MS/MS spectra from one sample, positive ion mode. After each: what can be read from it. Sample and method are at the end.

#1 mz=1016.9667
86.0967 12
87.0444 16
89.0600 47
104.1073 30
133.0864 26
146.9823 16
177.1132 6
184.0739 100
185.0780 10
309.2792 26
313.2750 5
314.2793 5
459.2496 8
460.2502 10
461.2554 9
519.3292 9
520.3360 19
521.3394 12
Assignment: By mass alone: 104.1073 C5H14NO+, 89.0600 C4H9O2+, 87.0444 C4H7O2+, 86.0967 C5H12N+. Often a marker: 104.1073 (choline), 89.0600 (polyethylene glycol unit); isomers are possible. The spectrum may be mixed. Elutes at 179 s. Collision energy 27.5.

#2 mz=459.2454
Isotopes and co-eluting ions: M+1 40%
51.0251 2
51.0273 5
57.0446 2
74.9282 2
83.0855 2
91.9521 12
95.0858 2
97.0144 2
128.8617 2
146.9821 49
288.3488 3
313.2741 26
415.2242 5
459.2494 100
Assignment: C21H41NaO7P+; most likely C21H41O7P as [M+Na]+. No structure assigned. Likely class: Glycerophospholipids. Confidence 0.75. Elutes at 185 s. Collision energy 27.5.
Possible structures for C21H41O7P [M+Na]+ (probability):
C=COP(=O)(O)OCC(O)COC(=O)CCCCCCCCCCCCCCC 25%
CCCCCCCCCCCCCCCC(=O)OCC(O)COP1(=O)OCCO1 (in silico) 10%
something else 65%
Peak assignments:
83.0855 C6H11+
95.0858 C7H11+
146.9821 C2H5NaO4P+
313.2741 C19H37O3+
459.2494 precursor

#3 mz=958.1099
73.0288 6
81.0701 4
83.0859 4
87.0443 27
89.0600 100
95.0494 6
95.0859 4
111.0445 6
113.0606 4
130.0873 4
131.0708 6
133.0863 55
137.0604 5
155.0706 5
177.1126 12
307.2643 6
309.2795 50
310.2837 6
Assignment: By mass alone: 89.0600 C4H9O2+, 87.0443 C4H7O2+, 73.0288 C3H5O2+. Often a marker: 89.0600 (polyethylene glycol unit); isomers are possible. The spectrum may be mixed. Elutes at 182 s. Collision energy 27.5.

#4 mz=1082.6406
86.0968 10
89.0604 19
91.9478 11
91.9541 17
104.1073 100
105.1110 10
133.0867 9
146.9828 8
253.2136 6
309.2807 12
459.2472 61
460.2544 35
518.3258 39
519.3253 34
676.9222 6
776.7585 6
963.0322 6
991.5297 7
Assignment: By mass alone: 104.1073 C5H14NO+, 89.0604 C4H9O2+, 86.0968 C5H12N+. Often a marker: 104.1073 (choline), 89.0604 (polyethylene glycol unit); isomers are possible. Elutes at 183 s. Collision energy 27.5.

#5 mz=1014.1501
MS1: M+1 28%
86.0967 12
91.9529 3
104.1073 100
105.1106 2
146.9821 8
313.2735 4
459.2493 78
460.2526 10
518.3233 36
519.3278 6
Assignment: By mass alone: 104.1073 C5H14NO+, 86.0967 C5H12N+. Often a marker: 104.1073 (choline); isomers are possible. Elutes at 184 s. Collision energy 27.5.

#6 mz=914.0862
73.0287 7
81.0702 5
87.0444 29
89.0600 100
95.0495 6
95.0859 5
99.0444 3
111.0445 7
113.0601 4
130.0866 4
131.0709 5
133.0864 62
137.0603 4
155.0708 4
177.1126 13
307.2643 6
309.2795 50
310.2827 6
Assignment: By mass alone: 89.0600 C4H9O2+, 87.0444 C4H7O2+, 73.0287 C3H5O2+. Often a marker: 89.0600 (polyethylene glycol unit); isomers are possible. The spectrum may be mixed. Elutes at 182 s. Collision energy 27.5.

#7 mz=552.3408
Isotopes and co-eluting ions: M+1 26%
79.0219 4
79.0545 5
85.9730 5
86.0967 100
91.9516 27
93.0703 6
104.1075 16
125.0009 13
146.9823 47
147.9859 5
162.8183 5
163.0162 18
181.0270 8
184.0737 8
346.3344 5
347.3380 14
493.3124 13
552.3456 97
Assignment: By mass alone: 104.1075 C5H14NO+, 93.0703 C7H9+, 86.0967 C5H12N+, 79.0545 C6H7+. Often a marker: 104.1075 (choline); isomers are possible. Elutes at 179 s. Collision energy 27.5.

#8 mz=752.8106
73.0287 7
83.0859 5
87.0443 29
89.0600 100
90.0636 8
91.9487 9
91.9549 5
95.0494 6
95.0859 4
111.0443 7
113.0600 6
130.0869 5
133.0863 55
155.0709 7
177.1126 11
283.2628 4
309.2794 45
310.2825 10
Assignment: By mass alone: 89.0600 C4H9O2+, 87.0443 C4H7O2+, 73.0287 C3H5O2+. Often a marker: 89.0600 (polyethylene glycol unit); isomers are possible. Elutes at 182 s. Collision energy 27.5.

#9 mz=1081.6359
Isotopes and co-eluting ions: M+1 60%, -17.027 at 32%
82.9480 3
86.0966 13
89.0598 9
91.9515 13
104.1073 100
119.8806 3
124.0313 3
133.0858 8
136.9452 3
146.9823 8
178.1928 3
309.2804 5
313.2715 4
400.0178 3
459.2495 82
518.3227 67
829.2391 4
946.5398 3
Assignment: By mass alone: 104.1073 C5H14NO+, 89.0598 C4H9O2+, 86.0966 C5H12N+. Often a marker: 104.1073 (choline); isomers are possible. Elutes at 182 s. Collision energy 27.5.

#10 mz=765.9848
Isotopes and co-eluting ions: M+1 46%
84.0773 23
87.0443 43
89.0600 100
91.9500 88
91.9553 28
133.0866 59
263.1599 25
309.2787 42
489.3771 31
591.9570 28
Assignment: By mass alone: 89.0600 C4H9O2+, 87.0443 C4H7O2+. Often a marker: 89.0600 (polyethylene glycol unit); isomers are possible. Elutes at 185 s. Collision energy 27.5.

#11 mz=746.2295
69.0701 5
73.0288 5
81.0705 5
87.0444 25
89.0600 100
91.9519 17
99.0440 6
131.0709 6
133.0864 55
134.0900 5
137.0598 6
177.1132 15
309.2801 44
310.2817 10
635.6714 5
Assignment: By mass alone: 89.0600 C4H9O2+, 87.0444 C4H7O2+, 81.0705 C6H9+, 69.0701 C5H9+. Often a marker: 89.0600 (polyethylene glycol unit); isomers are possible. Ranked ion formulas (unconfirmed): C35H40NO17+ (80% of fragment height). Elutes at 185 s. Collision energy 27.5.

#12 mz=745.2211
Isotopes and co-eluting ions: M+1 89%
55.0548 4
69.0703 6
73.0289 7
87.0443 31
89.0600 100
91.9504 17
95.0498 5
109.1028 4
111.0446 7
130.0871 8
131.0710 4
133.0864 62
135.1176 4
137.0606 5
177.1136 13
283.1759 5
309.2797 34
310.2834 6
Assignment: By mass alone: 89.0600 C4H9O2+, 87.0443 C4H7O2+, 73.0289 C3H5O2+, 69.0703 C5H9+. Often a marker: 89.0600 (polyethylene glycol unit); isomers are possible. Elutes at 185 s. Collision energy 27.5.

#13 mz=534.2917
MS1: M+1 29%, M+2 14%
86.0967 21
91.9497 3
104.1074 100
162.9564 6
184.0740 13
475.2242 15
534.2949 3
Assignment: Tentative composition C24H50KNO7P+. This ion alone may not settle the call. Confidence 0.50. Elutes at 182 s. Collision energy 27.5.
Peak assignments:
86.0967 C5H12N+
104.1074 C5H14NO+
162.9564 C2H5KO4P+
475.2242 C21H41KO7P+ loss of C3H9N
534.2949 precursor

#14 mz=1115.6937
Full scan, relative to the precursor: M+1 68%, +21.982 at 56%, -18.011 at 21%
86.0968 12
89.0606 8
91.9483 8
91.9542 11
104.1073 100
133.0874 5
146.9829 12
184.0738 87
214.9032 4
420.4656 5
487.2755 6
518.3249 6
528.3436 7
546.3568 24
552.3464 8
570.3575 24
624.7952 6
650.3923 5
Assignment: Tentative composition C56H104N2NaO14P2+. The selected precursor is its M+2 isotope peak. Confidence 0.81. Elutes at 179 s. Collision energy 27.5.

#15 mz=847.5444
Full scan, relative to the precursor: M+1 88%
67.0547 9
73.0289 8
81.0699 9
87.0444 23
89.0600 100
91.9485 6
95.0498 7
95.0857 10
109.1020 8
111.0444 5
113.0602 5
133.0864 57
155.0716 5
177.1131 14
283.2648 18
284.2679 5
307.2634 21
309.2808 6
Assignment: By mass alone: 109.1020 C8H13+, 95.0857 C7H11+, 89.0600 C4H9O2+, 87.0444 C4H7O2+, 81.0699 C6H9+, 73.0289 C3H5O2+, 67.0547 C5H7+. Often a marker: 89.0600 (polyethylene glycol unit); isomers are possible. Elutes at 179 s. Collision energy 27.5.

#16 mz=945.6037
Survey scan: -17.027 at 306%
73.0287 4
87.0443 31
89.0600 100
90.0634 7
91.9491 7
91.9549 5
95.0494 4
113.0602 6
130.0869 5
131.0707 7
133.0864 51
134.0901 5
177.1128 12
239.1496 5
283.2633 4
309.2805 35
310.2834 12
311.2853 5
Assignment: By mass alone: 89.0600 C4H9O2+, 87.0443 C4H7O2+. Often a marker: 89.0600 (polyethylene glycol unit); isomers are possible. Elutes at 185 s. Collision energy 27.5.

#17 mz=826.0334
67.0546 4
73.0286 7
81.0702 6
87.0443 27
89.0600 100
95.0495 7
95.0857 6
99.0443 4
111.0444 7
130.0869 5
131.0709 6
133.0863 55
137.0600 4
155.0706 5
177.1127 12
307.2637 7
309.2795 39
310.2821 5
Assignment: By mass alone: 95.0857 C7H11+, 89.0600 C4H9O2+, 87.0443 C4H7O2+, 81.0702 C6H9+, 73.0286 C3H5O2+. Often a marker: 89.0600 (polyethylene glycol unit); isomers are possible. The spectrum may be mixed. Elutes at 182 s. Collision energy 27.5.

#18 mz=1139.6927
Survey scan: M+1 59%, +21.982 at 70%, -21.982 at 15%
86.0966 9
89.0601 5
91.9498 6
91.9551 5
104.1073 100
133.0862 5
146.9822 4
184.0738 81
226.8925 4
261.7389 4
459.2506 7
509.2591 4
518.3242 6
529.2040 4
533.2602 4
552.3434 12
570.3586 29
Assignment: By mass alone: 104.1073 C5H14NO+, 86.0966 C5H12N+. Often a marker: 104.1073 (choline); isomers are possible. Elutes at 179 s. Collision energy 27.5.

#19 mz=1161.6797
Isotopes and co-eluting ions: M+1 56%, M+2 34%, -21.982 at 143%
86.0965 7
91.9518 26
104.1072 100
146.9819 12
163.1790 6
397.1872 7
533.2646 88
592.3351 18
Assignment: Ion formula C60H104N2NaO14P2+; adduct and structure open. This ion alone may not settle the call. Some main peaks are unassigned, so the spectrum may be mixed. Elutes at 179 s. Collision energy 27.5.

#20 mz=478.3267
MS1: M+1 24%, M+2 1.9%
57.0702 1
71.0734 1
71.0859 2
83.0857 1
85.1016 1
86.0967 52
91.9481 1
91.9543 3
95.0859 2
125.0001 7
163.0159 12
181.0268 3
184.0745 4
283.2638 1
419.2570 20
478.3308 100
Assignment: Likely the lipid LPC 16:0 (C24H50NO7P, [M+H-H2O]+). Confidence 0.81. Elutes at 187 s. Collision energy 27.5.
Peak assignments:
86.0967 C5H12N+
125.0001 C2H6O4P+
163.0159 C5H8O4P+
181.0268 C5H10O5P+
184.0745 C5H15NO4P+
419.2570 C21H40O6P+ loss of C3H9N
478.3308 precursor

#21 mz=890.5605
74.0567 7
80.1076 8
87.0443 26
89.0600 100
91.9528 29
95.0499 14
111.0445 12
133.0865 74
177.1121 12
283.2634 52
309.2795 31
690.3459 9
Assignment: By mass alone: 89.0600 C4H9O2+, 87.0443 C4H7O2+. Often a marker: 89.0600 (polyethylene glycol unit); isomers are possible. Elutes at 185 s. Collision energy 27.5.

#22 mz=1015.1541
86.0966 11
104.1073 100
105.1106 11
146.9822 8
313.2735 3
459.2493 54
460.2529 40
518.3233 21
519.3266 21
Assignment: By mass alone: 104.1073 C5H14NO+, 86.0966 C5H12N+. Often a marker: 104.1073 (choline); isomers are possible. Elutes at 185 s. Collision energy 27.5.

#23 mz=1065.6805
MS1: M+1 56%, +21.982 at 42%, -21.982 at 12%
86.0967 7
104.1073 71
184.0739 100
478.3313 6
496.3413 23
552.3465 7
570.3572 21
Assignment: A weak lead: LPC 18:1, C26H52NO7P, [2M+Na]+. This ion alone may not settle the call. Confidence 0.55. Elutes at 181 s. Collision energy 27.5.
Peak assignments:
86.0967 C5H12N+
104.1073 C5H14NO+

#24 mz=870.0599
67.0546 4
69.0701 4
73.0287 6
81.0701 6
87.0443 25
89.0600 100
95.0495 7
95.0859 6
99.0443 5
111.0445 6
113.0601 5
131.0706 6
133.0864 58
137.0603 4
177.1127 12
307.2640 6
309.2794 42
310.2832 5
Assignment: By mass alone: 95.0859 C7H11+, 89.0600 C4H9O2+, 87.0443 C4H7O2+, 81.0701 C6H9+, 73.0287 C3H5O2+. Often a marker: 89.0600 (polyethylene glycol unit); isomers are possible. The spectrum may be mixed. Elutes at 181 s. Collision energy 27.5.

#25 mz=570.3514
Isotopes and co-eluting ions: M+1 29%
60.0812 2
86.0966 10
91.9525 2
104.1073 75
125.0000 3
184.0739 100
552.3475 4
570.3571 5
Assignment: Tentative composition C30H53NO7P+. Confidence 0.62. Elutes at 184 s. Collision energy 27.5.
Peak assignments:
86.0966 C5H12N+
104.1073 C5H14NO+
184.0739 C5H15NO4P+
552.3475 C30H51NO6P+ loss of H2O
570.3571 precursor

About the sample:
Source: Mus musculus
MS platform: Thermo Q Exactive Orbitrap
Study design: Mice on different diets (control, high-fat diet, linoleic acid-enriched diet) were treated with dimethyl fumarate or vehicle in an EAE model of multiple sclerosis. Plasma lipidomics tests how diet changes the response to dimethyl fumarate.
Sample metadata: material: blood plasma; treatment: dimethyl fumarate; medium: high-fat diet; chromatography: Reversed phase; Thermo Acclaim C30 (150 x 2.1mm,3um); diet: HFD
Title: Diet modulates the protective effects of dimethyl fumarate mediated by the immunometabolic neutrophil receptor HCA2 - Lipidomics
